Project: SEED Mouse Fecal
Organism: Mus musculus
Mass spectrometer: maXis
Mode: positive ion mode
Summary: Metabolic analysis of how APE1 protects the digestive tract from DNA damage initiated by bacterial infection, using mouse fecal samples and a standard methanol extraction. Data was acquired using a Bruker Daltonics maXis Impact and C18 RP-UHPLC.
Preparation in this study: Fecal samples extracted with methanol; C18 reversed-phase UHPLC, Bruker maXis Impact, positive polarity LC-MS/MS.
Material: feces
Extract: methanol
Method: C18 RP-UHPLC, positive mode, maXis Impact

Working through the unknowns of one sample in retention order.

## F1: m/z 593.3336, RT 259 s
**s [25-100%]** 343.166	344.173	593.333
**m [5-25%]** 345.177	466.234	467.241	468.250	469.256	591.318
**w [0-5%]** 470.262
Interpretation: C33H45N4O6+; most likely C33H44N4O6 as [M+H]+. No structure assigned. Likely class: Tetrapyrroles and derivatives. (p = 0.88).
Possible structures for C33H44N4O6 [M+H]+ (probability): CCC1=C(C)C(=O)NC1CC1=NC(=Cc2[nH]c(CC3NC(=O)C(CC)C3C)c(C)c2CCC(=O)O)C(CCC(=O)O)=C1C (in silico), p=12%; CCC=C(C)C(Cc1[nH]c(C=C2N=C(CC3NC(=O)C(C)=C3CC)C(C)=C2CCC(=O)O)c(CCC(=O)O)c1C)NC=O, p=4%; not listed, p=84%
Fragment ions: 467.241: C28H35O6+; 469.256: C28H37O6+; 593.333: C33H45N4O6+ precursor

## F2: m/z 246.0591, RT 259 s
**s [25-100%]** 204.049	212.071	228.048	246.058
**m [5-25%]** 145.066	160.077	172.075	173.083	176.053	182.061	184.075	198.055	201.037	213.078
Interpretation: Tentative composition C13H12NO2S+. This scan alone may not settle the call. (p = 0.68).
Possible structures for C13H11NO2S [M+H]+ (probability): 2-(2-aminophenyl)sulfanylbenzoic acid, Nc1ccccc1Sc1ccccc1C(=O)O, p=10%; 2-methyl-10H-phenothiazine 5,5-dioxide, Cc1ccc2c(c1)Nc1ccccc1S2(=O)=O, p=3%; O=C(O)c1cc2n(c1-c1ccccc1)CSC2, p=3%; not listed, p=84%
Fragment ions: 145.066: C10H9O+; 160.077: C10H10NO+ loss of C3H2OS; 172.075: C11H10NO+ loss of C2H2OS; 176.053: C10H10NS+ loss of C3H2O2; 182.061: C12H8NO+ loss of CH4OS; 184.075: C12H10NO+ loss of CH2OS; 198.055: C12H8NO2+ loss of CH4S; 201.037: C12H9OS+ loss of CH3NO; 204.049: C11H10NOS+ loss of C2H2O; 212.071: C13H10NO2+ loss of H2S; 228.048: C13H10NOS+ loss of H2O; 246.058: C13H12NO2S+ precursor

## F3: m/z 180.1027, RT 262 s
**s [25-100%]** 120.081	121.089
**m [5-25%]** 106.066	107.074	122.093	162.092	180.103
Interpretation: Tentative composition C10H14NO2+. This scan alone may not settle the call. (p = 0.69).
Fragment ions: 106.066: C7H8N+ loss of C3H6O2; 120.081: C8H10N+ loss of C2H4O2; 162.092: C10H12NO+ loss of H2O; 180.103: C10H14NO2+ precursor

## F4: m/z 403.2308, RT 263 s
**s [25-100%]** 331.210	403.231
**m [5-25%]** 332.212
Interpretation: C18H36NaO8+; most likely C18H36O8 as [M+Na]+. No structure assigned. (p = 0.84).
Possible structures for C18H36O8 [M+Na]+ (probability): CC(O)COC(C)COC(C)COC(C)COC(C)COCCC(=O)O, p=30%; CCC(C)COCCOCCOCCOCCOCCOCCC(=O)O, p=12%; CC(O)COC(C)COC(C)COC(C)COC(C)COC(C)C(=O)O (in silico), p=3%; not listed, p=55%

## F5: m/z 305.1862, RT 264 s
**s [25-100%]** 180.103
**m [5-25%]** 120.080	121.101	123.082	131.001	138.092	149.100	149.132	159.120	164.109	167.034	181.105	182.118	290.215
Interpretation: Ranked ion formulas (unconfirmed): C17H25N2O3+ 0.29.

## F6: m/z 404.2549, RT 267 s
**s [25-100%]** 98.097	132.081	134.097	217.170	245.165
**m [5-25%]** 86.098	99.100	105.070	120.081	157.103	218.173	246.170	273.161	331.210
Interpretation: Low-mass fragments fit 134.097 C9H12N+, 98.097 C6H12N+, 86.098 C5H12N+. Ranked ion formulas (unconfirmed): C20H39NO5P+ 0.12; C22H34N3O4+ 0.10.

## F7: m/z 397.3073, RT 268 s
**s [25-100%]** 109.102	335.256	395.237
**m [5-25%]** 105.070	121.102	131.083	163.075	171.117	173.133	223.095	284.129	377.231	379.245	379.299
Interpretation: Precursor loses H2O to 379.299. Low-mass fragments fit 121.102 C9H13+, 109.102 C8H13+.

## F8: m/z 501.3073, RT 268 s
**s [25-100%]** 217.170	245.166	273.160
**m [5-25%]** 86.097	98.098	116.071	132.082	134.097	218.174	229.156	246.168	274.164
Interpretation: Low-mass fragments fit 116.071 C5H10NO2+, 98.098 C6H12N+, 86.097 C5H12N+.

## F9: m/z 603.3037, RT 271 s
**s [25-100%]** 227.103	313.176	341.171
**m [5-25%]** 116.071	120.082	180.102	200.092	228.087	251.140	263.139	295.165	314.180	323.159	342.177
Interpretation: C30H43N4O9+; most likely C30H42N4O9 as [M+H]+. No structure assigned. This scan alone may not settle the call. (p = 0.86).
Fragment ions: 116.071: C5H10NO2+; 120.082: C8H10N+; 180.102: C10H14NO2+; 200.092: C9H14NO4+; 227.103: C10H15N2O4+; 228.087: C10H14NO5+; 251.140: C13H19N2O3+; 263.139: C14H19N2O3+; 295.165: C15H23N2O4+

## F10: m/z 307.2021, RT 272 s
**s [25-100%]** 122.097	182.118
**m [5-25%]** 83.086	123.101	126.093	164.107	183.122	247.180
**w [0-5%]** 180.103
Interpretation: Tentative composition C17H27N2O3+. (p = 0.51).
Fragment ions: 83.086: C6H11+; 122.097: C8H12N+; 126.093: C7H12NO+; 164.107: C10H14NO+; 180.103: C10H14NO2+; 182.118: C10H16NO2+; 247.180: C15H23N2O+ loss of C2H4O2

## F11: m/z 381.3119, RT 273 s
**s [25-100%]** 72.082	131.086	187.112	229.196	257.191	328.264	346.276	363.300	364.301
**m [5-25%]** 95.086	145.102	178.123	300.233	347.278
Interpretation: Tentative composition C22H41N2O3+. (p = 0.69).
Fragment ions: 72.082: C4H10N+; 95.086: C7H11+; 131.086: C10H11+; 145.102: C11H13+; 178.123: C11H16NO+; 187.112: C13H15O+; 300.233: C20H30NO+ loss of C2H11NO2; 328.264: C22H34NO+ loss of 2 H2O + NH3; 346.276: C22H36NO2+ loss of H2O + NH3; 363.300: C22H39N2O2+ loss of H2O

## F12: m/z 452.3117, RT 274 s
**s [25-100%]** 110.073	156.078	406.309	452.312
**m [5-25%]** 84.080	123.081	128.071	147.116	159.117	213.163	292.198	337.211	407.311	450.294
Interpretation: C24H42N3O5+; most likely C24H41N3O5 as [M+H]+. No structure assigned. This scan alone may not settle the call. (p = 0.72).
Possible structures for C24H41N3O5 [M+H]+ (probability): O=C(O)CCCCCCCCCCCCCCCCC(=O)NC(Cc1cnc[nH]1)C(=O)O (in silico), p=12%; not listed, p=88%
Fragment ions: 84.080: C5H10N+; 128.071: C6H10NO2+; 147.116: C11H15+; 156.078: C6H10N3O2+; 159.117: C12H15+; 213.163: C16H21+; 337.211: C18H29N2O4+; 406.309: C23H40N3O3+ loss of CH2O2; 452.312: C24H42N3O5+ precursor

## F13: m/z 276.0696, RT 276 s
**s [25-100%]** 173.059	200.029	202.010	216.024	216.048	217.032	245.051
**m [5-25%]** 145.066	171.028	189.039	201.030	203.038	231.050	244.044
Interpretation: Tentative composition C14H14NO3S+. (p = 0.89).
Fragment ions: 145.066: C10H9O+; 171.028: C11H7S+; 173.059: C11H9O2+; 216.048: C12H10NOS+ loss of C2H4O2; 217.032: C12H9O2S+ loss of C2H5NO; 231.050: C13H11O2S+ loss of CH3NO; 244.044: C13H10NO2S+ loss of CH4O

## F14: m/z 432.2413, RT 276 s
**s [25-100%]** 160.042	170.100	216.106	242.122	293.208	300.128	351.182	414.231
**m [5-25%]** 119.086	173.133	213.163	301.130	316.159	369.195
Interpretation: Tentative composition C21H38NO6S+. This scan alone may not settle the call. (p = 0.72).
Fragment ions: 119.086: C9H11+; 160.042: C6H10NO2S+; 170.100: C9H16NS+; 173.133: C13H17+; 213.163: C16H21+; 216.106: C10H18NO2S+; 242.122: C12H20NO2S+; 293.208: C18H29O3+; 300.128: C14H22NO4S+; 316.159: C15H26NO4S+; 351.182: C16H31O6S+ loss of C5H7N; 414.231: C21H36NO5S+ loss of H2O

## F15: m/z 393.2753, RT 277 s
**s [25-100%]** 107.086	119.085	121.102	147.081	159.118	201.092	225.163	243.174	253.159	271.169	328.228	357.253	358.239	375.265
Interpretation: Precursor loses H2O to 375.265, H2O + NH3 to 358.239, 2 H2O to 357.253. Low-mass fragments fit 121.102 C9H13+.

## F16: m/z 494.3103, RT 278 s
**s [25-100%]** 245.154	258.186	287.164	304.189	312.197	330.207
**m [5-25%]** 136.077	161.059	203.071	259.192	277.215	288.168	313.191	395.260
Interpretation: C27H44NO7+; most likely C27H43NO7 as [M+H]+. No structure assigned. This scan alone may not settle the call. (p = 0.82).
Fragment ions: 136.077: C8H10NO+; 161.059: C10H9O2+; 203.071: C12H11O3+; 245.154: C16H21O2+; 258.186: C17H24NO+; 277.215: C18H29O2+; 287.164: C18H23O3+; 304.189: C18H26NO3+; 330.207: C20H28NO3+; 395.260: C26H35O3+ loss of CH9NO4

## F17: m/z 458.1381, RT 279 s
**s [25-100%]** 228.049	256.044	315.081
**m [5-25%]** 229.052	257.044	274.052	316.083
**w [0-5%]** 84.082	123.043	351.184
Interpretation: Ranked ion formulas (unconfirmed): C22H24N3O6S+ 0.24.

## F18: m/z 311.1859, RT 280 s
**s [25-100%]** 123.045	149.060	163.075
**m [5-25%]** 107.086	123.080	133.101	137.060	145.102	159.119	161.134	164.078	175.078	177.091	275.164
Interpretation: Tentative composition C17H27O5+. (p = 0.88).
Fragment ions: 107.086: C8H11+; 123.045: C7H7O2+; 133.101: C10H13+; 137.060: C8H9O2+; 145.102: C11H13+; 149.060: C9H9O2+; 161.134: C12H17+; 163.075: C10H11O2+; 177.091: C11H13O2+; 275.164: C17H23O3+ loss of 2 H2O

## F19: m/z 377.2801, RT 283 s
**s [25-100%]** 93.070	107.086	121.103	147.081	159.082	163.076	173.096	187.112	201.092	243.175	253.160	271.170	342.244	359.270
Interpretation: C22H37N2O3+; most likely C22H36N2O3 as [M+H]+. No structure assigned. (p = 0.71).
Fragment ions: 93.070: C7H9+; 107.086: C8H11+; 121.103: C9H13+; 147.081: C10H11O+; 159.082: C11H11O+; 163.076: C10H11O2+; 173.096: C12H13O+; 187.112: C13H15O+; 201.092: C13H13O2+; 243.175: C17H23O+; 342.244: C22H32NO2+ loss of H2O + NH3; 359.270: C22H35N2O2+ loss of H2O

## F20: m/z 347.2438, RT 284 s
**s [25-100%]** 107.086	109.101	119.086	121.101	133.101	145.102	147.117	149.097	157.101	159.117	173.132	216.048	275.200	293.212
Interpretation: Precursor loses 3 H2O to 293.212.

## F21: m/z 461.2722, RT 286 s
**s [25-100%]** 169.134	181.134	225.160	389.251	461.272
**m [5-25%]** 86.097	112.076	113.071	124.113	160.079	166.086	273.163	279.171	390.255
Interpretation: Low-mass fragments fit 124.113 C8H14N+, 113.071 C5H9N2O+, 86.097 C5H12N+.

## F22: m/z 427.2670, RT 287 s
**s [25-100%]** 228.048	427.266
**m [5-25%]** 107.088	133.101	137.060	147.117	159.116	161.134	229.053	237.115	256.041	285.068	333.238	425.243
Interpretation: Unknown.

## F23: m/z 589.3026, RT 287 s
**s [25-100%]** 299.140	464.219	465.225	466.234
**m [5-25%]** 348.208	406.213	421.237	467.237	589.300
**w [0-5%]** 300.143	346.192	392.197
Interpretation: C33H41N4O6+; most likely C33H40N4O6 as [M+H]+. No structure assigned. Likely class: Tetrapyrroles and derivatives. (p = 0.85).
Possible structures for C33H40N4O6 [M+H]+ (probability): CC=C1C(=CC2=NC(=Cc3[nH]c(CC4NC(=O)C(CC)=C4C)c(C)c3CCC(=O)O)C(CCC(=O)O)=C2C)NC(=O)C1C (in silico), p=13%; not listed, p=87%
Fragment ions: 346.192: C22H24N3O+; 348.208: C22H26N3O+; 465.225: C28H33O6+; 589.300: C33H41N4O6+ precursor

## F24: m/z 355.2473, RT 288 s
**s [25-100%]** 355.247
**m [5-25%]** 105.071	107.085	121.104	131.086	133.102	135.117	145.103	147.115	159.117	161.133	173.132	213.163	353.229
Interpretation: C18H36NaO5+; most likely C18H36O5 as [M+Na]+. No structure assigned. Likely class: Fatty Acyls. Another ion of the same compound would help confirm this. (p = 0.85).
Fragment ions: 105.071: C8H9+; 107.085: C8H11+; 131.086: C10H11+; 133.102: C10H13+; 135.117: C10H15+; 145.103: C11H13+; 159.117: C12H15+; 161.133: C12H17+; 173.132: C13H17+; 213.163: C16H21+; 355.247: C18H36NaO5+ precursor

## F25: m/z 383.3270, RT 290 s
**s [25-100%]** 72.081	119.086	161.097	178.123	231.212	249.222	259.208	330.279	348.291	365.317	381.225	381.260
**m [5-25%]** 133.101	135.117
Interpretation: C22H43N2O3+; most likely C22H42N2O3 as [M+H]+. No structure assigned. This scan alone may not settle the call. (p = 0.71).
Fragment ions: 72.081: C4H10N+; 119.086: C9H11+; 133.101: C10H13+; 135.117: C10H15+; 161.097: C11H13O+; 178.123: C11H16NO+; 249.222: C17H29O+; 330.279: C22H36NO+ loss of 2 H2O + NH3; 348.291: C22H38NO2+ loss of H2O + NH3; 365.317: C22H41N2O2+ loss of H2O

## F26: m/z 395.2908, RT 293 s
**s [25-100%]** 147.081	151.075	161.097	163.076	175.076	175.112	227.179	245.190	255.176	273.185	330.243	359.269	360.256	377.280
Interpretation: C22H39N2O4+; most likely C22H38N2O4 as [M+H]+. No structure assigned. This scan alone may not settle the call. (p = 0.74).
Fragment ions: 147.081: C10H11O+; 151.075: C9H11O2+; 161.097: C11H13O+; 163.076: C10H11O2+; 175.076: C11H11O2+; 175.112: C12H15O+; 245.190: C17H25O+; 330.243: C21H32NO2+ loss of CH7NO2; 359.269: C22H35N2O2+ loss of 2 H2O; 360.256: C22H34NO3+ loss of H2O + NH3; 377.280: C22H37N2O3+ loss of H2O

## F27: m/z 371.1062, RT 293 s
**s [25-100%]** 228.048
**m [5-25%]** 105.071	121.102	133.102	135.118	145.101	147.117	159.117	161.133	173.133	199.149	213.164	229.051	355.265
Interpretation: Tentative composition C19H19N2O4S+. (p = 0.65).
Fragment ions: 105.071: C8H9+; 121.102: C9H13+; 133.102: C10H13+; 145.101: C11H13+; 147.117: C11H15+; 159.117: C12H15+; 228.048: C13H10NOS+

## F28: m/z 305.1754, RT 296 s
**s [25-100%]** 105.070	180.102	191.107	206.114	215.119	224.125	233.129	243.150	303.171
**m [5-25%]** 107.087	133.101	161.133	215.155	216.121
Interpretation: Low-mass fragments fit 107.087 C8H11+.

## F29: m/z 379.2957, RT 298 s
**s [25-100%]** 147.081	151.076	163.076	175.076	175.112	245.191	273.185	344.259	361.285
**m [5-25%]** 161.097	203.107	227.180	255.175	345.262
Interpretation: Tentative composition C22H39N2O3+. (p = 0.54).
Fragment ions: 147.081: C10H11O+; 151.076: C9H11O2+; 161.097: C11H13O+; 163.076: C10H11O2+; 175.076: C11H11O2+; 175.112: C12H15O+; 203.107: C13H15O2+; 245.191: C17H25O+; 344.259: C22H34NO2+ loss of H2O + NH3; 361.285: C22H37N2O2+ loss of H2O
